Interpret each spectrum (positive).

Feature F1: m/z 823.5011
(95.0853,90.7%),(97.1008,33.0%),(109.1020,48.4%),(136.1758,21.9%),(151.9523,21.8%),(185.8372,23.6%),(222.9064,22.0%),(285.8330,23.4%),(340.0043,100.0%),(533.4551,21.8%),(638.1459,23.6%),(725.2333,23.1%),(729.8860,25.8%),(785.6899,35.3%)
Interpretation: By mass alone: 97.1008 C7H13+, 95.0853 C7H11+. No confident formula. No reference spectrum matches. Retention time: 4095 s.

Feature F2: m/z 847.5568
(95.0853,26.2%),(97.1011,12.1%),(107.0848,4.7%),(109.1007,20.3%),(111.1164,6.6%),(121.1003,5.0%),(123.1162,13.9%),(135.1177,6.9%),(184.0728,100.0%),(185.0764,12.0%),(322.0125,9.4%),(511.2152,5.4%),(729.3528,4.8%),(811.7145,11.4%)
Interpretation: By mass alone: 123.1162 C9H15+, 121.1003 C9H13+, 111.1164 C8H15+, 109.1007 C8H13+, 97.1011 C7H13+, 95.0853 C7H11+. No confident formula. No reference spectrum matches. Retention time: 4099 s.

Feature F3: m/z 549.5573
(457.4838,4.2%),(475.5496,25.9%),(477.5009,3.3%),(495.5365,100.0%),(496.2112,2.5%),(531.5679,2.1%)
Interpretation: Likely inorganic or metal-containing ion. Estimated probability 0.80. Retention time: 4103 s.

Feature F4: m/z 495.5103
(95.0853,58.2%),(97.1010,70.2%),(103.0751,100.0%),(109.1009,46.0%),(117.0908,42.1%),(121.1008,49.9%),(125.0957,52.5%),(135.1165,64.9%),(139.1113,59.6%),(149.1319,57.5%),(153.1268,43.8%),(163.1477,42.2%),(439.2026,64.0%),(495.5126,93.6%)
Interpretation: Ion formula probably C33H67O2+. Estimated probability 0.59. Retention time: 4103 s.
Fragment ions: 495.5126 = precursor; 163.1477 = C12H19+; 153.1268 = C10H17O+; 149.1319 = C11H17+; 139.1113 = C9H15O+; 135.1165 = C10H15+; 125.0957 = C8H13O+; 121.1008 = C9H13+; 117.0908 = C6H13O2+; 109.1009 = C8H13+; 103.0751 = C5H11O2+; 97.1010 = C7H13+; 95.0853 = C7H11+

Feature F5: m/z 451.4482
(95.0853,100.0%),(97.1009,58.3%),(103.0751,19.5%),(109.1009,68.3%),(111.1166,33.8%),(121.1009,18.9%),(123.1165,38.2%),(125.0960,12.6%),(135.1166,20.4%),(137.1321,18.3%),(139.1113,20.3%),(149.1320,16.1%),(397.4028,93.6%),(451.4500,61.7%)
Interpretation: Ranked ion formulas (unconfirmed): C30H59O2+ (100% of fragment height). Assuming C30H59O2+: peaks explained: 397.4028 C26H53O2+, 149.1320 C11H17+, 139.1113 C9H15O+, 137.1321 C10H17+, 135.1166 C10H15+, 125.0960 C8H13O+, 123.1165 C9H15+, 121.1009 C9H13+, 111.1166 C8H15+, 109.1009 C8H13+, 103.0751 C5H11O2+, 97.1009 C7H13+, 95.0853 C7H11+. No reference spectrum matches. Retention time: 4104 s.

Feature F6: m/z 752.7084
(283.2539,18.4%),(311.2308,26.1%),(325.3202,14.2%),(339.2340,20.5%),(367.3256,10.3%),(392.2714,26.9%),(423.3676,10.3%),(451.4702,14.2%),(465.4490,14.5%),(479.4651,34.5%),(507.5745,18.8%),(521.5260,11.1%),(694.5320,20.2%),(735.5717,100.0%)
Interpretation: Ion formula probably C47H94NO5+. Retention time: 4107 s.

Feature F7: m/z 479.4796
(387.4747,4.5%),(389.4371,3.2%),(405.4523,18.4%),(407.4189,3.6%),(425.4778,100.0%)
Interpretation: Ion formula probably C32H63O2+. This scan alone may not settle the call. Some main peaks are unassigned, so the spectrum may be mixed. Retention time: 4114 s.

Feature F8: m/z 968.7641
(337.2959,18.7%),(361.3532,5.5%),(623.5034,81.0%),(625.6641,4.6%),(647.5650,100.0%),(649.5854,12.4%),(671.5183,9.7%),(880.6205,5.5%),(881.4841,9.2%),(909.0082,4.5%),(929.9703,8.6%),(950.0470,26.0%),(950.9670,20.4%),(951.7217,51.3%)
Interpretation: Ion formula probably C63H102NO6+. Class: Glycerolipids. Estimated probability 0.89. Retention time: 4122 s.
Fragment ions: 647.5650 = C44H73NO2+•; 625.6641 = C45H85+; 623.5034 = C41H67O4+

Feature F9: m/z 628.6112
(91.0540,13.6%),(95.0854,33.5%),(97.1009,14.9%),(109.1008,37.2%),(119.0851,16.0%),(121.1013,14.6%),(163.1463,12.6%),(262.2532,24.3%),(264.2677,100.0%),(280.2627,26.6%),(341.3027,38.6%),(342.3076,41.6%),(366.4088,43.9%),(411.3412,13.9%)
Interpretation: Ion formula probably C41H78N3O+. Estimated probability 0.53. Retention time: 4126 s.
Fragment ions: 366.4088 = C25H52N+; 280.2627 = C18H34NO+; 264.2677 = C18H34N+; 262.2532 = C18H32N+; 121.1013 = C9H13+; 119.0851 = C9H11+; 109.1008 = C8H13+; 97.1009 = C7H13+; 95.0854 = C7H11+; 91.0540 = C7H7+

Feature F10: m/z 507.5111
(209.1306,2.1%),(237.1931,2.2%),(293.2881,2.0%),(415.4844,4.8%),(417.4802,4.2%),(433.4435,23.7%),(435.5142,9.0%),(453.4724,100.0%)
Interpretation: Ion formula probably C34H67O2+. This scan alone may not settle the call. Retention time: 4132 s.

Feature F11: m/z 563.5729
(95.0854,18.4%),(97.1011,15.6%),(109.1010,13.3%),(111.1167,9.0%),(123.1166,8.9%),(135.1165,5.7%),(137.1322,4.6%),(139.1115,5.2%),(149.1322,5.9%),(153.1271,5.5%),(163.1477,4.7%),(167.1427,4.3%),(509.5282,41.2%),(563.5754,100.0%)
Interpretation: Ion formula probably C38H75O2+. Another ion of the same compound would help confirm this. Estimated probability 0.64. Retention time: 4138 s.
Fragment ions: 563.5754 = precursor; 509.5282 = C34H69O2+ (C4H6 lost); 167.1427 = C11H19O+; 163.1477 = C12H19+; 153.1271 = C10H17O+; 149.1322 = C11H17+; 139.1115 = C9H15O+; 137.1322 = C10H17+; 135.1165 = C10H15+; 123.1166 = C9H15+; 111.1167 = C8H15+; 109.1010 = C8H13+; 97.1011 = C7H13+; 95.0854 = C7H11+

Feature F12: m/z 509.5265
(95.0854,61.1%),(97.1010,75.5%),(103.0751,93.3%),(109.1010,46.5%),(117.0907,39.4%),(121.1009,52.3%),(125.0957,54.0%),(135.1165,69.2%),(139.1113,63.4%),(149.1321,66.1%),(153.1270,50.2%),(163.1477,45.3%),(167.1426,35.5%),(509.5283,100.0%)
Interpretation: Tentatively Methyl Tritriacontanoate, CCCCCCCCCCCCCCCCCCCCCCCCCCCCCCCCC(=O)OC or a related isomer (C34H68O2, [M+H]+). Class: Fatty Acyls. Estimated probability 0.51. Retention time: 4141 s.
Fragment ions: 509.5283 = precursor; 167.1426 = C11H19O+; 163.1477 = C12H19+; 153.1270 = C10H17O+; 149.1321 = C11H17+; 139.1113 = C9H15O+; 135.1165 = C10H15+; 125.0957 = C8H13O+; 121.1009 = C9H13+; 117.0907 = C6H13O2+; 109.1010 = C8H13+; 103.0751 = C5H11O2+; 97.1010 = C7H13+; 95.0854 = C7H11+
Structure candidates for C34H68O2 [M+H]+, most likely first: Methyl Tritriacontanoate, CCCCCCCCCCCCCCCCCCCCCCCCCCCCCCCCC(=O)OC, p=14%; decyl tetracosanoate, CCCCCCCCCCCCCCCCCCCCCCCC(=O)OCCCCCCCCCC, p=8%; octyl hexacosanoate, CCCCCCCCCCCCCCCCCCCCCCCCCC(=O)OCCCCCCCC, p=6%; other, p=72%

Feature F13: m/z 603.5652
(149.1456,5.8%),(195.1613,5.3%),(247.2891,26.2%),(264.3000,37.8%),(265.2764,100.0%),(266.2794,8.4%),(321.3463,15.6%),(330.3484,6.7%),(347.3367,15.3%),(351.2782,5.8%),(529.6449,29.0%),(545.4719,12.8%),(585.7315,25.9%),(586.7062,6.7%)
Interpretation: Ion formula probably C38H76NaO3+. Another ion of the same compound would help confirm this. Retention time: 4145 s.

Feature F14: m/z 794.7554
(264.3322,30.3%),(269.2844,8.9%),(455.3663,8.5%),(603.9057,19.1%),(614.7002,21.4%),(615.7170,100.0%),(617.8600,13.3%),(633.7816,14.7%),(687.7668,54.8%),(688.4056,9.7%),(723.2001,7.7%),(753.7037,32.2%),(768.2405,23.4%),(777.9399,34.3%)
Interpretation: Ion formula probably C50H100NO5+. This scan alone may not settle the call. Retention time: 4149 s.

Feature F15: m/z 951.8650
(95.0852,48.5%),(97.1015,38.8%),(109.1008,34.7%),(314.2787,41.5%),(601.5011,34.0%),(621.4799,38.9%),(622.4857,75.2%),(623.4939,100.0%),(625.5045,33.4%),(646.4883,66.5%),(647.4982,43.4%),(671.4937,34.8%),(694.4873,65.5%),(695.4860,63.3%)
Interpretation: By mass alone: 109.1008 C8H13+, 97.1015 C7H13+, 95.0852 C7H11+. No confident formula. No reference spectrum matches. Retention time: 4162 s.

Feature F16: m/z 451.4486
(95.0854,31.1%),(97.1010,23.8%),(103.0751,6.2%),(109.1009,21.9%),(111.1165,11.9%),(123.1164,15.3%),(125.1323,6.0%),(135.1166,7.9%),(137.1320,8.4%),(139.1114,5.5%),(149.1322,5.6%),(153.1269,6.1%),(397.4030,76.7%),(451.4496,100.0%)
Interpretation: Ranked ion formulas (unconfirmed): C30H59O2+ (100% of fragment height). Assuming C30H59O2+: peaks explained: 397.4030 C26H53O2+, 153.1269 C10H17O+, 149.1322 C11H17+, 139.1114 C9H15O+, 137.1320 C10H17+, 135.1166 C10H15+, 125.1323 C9H17+, 123.1164 C9H15+, 111.1165 C8H15+, 109.1009 C8H13+, 103.0751 C5H11O2+, 97.1010 C7H13+, 95.0854 C7H11+. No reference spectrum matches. Retention time: 4168 s.

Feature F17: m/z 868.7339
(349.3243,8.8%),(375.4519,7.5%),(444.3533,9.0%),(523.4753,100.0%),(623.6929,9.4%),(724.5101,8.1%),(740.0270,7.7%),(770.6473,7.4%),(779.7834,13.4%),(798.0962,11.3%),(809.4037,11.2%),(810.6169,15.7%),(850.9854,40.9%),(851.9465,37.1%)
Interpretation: Ion formula probably C55H98NO6+. Retention time: 4169 s.

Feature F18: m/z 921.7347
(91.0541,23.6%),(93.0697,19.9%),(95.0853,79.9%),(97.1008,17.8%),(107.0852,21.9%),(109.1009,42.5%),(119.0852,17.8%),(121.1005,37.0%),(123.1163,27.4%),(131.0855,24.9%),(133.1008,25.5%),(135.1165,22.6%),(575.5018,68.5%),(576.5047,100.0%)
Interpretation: By mass alone: 135.1165 C10H15+, 133.1008 C10H13+, 131.0855 C10H11+, 123.1163 C9H15+, 121.1005 C9H13+, 119.0852 C9H11+, 109.1009 C8H13+, 107.0852 C8H11+, 97.1008 C7H13+, 95.0853 C7H11+, 93.0697 C7H9+, 91.0541 C7H7+. Possible markers: 91.0541 (benzyl or tropylium). No confident formula. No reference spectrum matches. Retention time: 4172 s.

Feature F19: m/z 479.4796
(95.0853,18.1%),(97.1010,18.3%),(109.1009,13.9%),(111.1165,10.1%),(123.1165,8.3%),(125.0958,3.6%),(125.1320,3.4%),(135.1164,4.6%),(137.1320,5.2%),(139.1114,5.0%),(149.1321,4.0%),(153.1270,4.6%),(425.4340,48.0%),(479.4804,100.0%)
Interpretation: Ion formula probably C32H63O2+. Estimated probability 0.58. Retention time: 4175 s.
Fragment ions: 479.4804 = precursor; 425.4340 = C28H57O2+ (C4H6 lost); 153.1270 = C10H17O+; 149.1321 = C11H17+; 139.1114 = C9H15O+; 137.1320 = C10H17+; 135.1164 = C10H15+; 125.1320 = C9H17+; 125.0958 = C8H13O+; 123.1165 = C9H15+; 111.1165 = C8H15+; 109.1009 = C8H13+; 97.1010 = C7H13+; 95.0853 = C7H11+

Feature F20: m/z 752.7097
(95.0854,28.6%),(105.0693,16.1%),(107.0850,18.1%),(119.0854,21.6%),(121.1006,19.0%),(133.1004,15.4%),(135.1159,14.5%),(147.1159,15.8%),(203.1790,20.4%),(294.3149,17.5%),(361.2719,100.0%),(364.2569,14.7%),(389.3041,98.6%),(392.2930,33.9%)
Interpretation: Ion formula probably C47H94NO5+. Retention time: 4178 s.
Fragment ions: 389.3041 = C25H41O3+; 361.2719 = C23H37O3+; 294.3149 = C20H40N+; 203.1790 = C15H23+; 147.1159 = C11H15+; 135.1159 = C10H15+; 133.1004 = C10H13+; 121.1006 = C9H13+; 119.0854 = C9H11+; 107.0850 = C8H11+; 105.0693 = C8H9+; 95.0854 = C7H11+

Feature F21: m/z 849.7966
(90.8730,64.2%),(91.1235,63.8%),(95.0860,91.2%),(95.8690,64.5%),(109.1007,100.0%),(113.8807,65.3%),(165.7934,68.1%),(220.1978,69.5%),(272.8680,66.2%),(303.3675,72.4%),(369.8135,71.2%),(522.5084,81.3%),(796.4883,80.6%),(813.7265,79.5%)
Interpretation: Ion formula probably C53H105N2O5+. This scan alone may not settle the call. Retention time: 4179 s.

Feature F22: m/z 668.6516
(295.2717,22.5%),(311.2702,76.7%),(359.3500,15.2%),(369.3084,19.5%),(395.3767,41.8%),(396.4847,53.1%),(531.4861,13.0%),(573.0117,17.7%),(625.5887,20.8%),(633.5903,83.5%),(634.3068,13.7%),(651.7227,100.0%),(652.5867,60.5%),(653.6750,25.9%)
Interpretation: Composition C42H86NO4+; not identified further. This scan alone may not settle the call. Some main peaks are unassigned, so the spectrum may be mixed. Retention time: 4181 s.

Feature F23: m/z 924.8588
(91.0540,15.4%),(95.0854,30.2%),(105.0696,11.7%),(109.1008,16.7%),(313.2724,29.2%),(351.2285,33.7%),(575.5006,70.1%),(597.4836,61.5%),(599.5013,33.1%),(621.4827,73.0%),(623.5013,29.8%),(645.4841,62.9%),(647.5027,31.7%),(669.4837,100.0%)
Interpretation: By mass alone: 109.1008 C8H13+, 105.0696 C8H9+, 95.0854 C7H11+, 91.0540 C7H7+. Possible markers: 91.0540 (benzyl or tropylium). No confident formula. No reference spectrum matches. Retention time: 4182 s.

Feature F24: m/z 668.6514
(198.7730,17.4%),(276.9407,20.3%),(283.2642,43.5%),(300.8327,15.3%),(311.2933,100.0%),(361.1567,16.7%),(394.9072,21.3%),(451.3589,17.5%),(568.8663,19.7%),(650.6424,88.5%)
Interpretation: Ion C42H86NO4+, likely [M+H]+ of C42H85NO4; structure open. Class: Sphingolipids. This scan alone may not settle the call. Estimated probability 0.89. Retention time: 4184 s.
Fragment ions: 650.6424 = C42H84NO3+ (H2O lost); 311.2933 = C20H39O2+

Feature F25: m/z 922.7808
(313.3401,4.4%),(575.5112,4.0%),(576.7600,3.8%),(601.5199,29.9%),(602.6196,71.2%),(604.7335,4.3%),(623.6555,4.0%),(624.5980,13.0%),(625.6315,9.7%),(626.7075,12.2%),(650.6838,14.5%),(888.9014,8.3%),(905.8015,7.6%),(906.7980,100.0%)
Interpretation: Ion formula probably C59H104NO6+. Retention time: 4201 s.

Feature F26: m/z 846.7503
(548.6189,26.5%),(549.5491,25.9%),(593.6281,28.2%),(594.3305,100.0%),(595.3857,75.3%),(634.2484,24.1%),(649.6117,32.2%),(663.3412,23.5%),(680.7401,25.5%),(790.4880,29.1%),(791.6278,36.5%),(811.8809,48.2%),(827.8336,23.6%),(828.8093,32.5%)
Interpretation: Ion formula probably C53H100NO6+. Retention time: 4202 s.

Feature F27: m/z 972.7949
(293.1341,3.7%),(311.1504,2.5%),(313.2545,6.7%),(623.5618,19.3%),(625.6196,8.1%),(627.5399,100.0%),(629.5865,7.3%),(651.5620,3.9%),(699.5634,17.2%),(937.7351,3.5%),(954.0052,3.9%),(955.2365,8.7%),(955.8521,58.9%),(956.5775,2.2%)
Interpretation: Ion formula probably C63H106NO6+. Class: Glycerolipids. Estimated probability 0.85. Retention time: 4205 s.
Fragment ions: 629.5865 = C42H77O3+

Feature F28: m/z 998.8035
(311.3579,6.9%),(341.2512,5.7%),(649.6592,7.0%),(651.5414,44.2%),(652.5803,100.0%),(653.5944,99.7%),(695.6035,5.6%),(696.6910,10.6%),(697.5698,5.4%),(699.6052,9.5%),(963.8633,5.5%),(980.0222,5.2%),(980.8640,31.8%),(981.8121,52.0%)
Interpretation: Ion formula probably C65H106NO6+. What was isolated is the M+2 isotope of that ion. Estimated probability 0.56. Retention time: 4207 s.

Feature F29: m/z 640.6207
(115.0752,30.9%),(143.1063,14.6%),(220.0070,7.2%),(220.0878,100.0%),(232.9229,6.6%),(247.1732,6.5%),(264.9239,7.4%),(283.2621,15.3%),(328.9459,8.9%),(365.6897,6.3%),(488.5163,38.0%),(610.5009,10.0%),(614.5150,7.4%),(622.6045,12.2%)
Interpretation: Ion formula probably C40H82NO4+. Retention time: 4211 s.

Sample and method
Organism or sample type: Mus musculus
MS platform: LTQ Orbitrap Velos
This injection: treatment: wild-type West Nile virus; time: 6 days; material: brain cortex; method: LC-MS/MS lipidomics, positive mode, C18 150 mm; extract: MPLEx chloroform/methanol, lipid phase; strain: C57BL/6J
Data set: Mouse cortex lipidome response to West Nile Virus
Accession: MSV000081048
